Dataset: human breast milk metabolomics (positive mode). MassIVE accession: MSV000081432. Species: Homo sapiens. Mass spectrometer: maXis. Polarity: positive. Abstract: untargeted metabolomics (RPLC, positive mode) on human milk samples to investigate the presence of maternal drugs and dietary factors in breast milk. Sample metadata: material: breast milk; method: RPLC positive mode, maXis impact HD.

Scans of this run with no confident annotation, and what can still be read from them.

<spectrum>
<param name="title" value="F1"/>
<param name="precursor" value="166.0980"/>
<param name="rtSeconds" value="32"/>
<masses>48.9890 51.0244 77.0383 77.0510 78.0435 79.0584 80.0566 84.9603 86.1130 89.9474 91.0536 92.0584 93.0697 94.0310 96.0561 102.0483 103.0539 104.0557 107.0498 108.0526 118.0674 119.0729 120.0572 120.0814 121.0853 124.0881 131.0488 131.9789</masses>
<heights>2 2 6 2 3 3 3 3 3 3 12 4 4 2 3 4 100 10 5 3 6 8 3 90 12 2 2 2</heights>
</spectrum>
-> Low-mass fragments fit 120.0814 C8H10N+. Often a marker: 120.0814 (phenylalanine immonium); isomers are possible. Ranked ion formulas (unconfirmed): C8H12N3O+, score 0.17.

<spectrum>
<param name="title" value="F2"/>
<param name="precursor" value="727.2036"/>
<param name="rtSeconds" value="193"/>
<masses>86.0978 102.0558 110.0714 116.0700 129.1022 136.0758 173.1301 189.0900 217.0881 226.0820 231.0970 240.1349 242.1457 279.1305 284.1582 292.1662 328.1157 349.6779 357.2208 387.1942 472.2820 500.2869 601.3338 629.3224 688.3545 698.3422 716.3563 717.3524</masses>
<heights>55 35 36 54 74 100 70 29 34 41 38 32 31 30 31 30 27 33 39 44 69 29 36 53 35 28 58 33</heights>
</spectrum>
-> Low-mass fragments fit 116.0700 C5H10NO2+, 102.0558 C4H8NO2+, 86.0978 C5H12N+. Often a marker: 86.0978 (leucine or isoleucine immonium); isomers are possible.

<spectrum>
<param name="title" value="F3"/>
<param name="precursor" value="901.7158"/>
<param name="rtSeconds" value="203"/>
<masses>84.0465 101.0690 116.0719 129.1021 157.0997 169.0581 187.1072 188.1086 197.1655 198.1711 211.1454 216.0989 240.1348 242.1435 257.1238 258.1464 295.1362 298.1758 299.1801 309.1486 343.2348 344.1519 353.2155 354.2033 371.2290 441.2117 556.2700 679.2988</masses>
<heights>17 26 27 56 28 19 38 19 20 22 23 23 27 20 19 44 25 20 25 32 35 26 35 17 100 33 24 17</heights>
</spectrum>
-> Low-mass fragments fit 116.0719 C5H10NO2+.

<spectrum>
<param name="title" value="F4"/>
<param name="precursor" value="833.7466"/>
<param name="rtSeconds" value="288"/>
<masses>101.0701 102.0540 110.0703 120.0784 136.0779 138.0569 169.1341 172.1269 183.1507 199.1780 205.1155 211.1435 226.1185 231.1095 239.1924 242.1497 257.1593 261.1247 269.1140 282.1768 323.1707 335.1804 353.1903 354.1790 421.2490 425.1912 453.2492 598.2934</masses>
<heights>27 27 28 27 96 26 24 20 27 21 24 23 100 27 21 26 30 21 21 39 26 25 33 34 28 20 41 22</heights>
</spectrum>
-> Low-mass fragments fit 102.0540 C4H8NO2+, 101.0701 C4H9N2O+.

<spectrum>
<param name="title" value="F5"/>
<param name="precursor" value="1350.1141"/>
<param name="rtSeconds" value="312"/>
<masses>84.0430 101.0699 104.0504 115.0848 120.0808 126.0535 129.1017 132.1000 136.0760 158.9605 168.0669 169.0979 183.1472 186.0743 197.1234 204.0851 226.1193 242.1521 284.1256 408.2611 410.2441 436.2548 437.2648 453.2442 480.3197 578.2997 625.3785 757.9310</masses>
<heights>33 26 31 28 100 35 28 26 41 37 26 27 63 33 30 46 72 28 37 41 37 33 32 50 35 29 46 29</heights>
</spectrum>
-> Low-mass fragments fit 104.0504 C7H6N+, 101.0699 C4H9N2O+.

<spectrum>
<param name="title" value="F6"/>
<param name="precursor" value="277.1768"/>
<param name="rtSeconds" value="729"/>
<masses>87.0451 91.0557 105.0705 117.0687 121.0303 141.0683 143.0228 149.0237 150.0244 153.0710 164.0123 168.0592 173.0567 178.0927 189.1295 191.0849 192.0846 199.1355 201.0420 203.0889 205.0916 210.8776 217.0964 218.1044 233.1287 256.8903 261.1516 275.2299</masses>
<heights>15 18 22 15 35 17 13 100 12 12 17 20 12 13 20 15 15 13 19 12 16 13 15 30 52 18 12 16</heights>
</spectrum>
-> Neutral losses: C3H9N to 218.1044. Low-mass fragments fit 105.0705 C8H9+, 87.0451 C4H7O2+.

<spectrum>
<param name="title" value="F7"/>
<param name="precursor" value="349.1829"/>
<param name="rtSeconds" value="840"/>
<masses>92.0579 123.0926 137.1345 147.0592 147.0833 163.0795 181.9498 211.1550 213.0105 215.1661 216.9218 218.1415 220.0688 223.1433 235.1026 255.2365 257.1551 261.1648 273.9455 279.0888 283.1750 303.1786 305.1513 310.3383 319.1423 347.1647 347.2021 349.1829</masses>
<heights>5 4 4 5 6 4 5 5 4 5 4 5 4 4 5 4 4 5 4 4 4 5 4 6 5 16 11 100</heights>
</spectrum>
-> Neutral losses: CH2O2 to 303.1786. Low-mass fragments fit 123.0926 C7H11N2+.
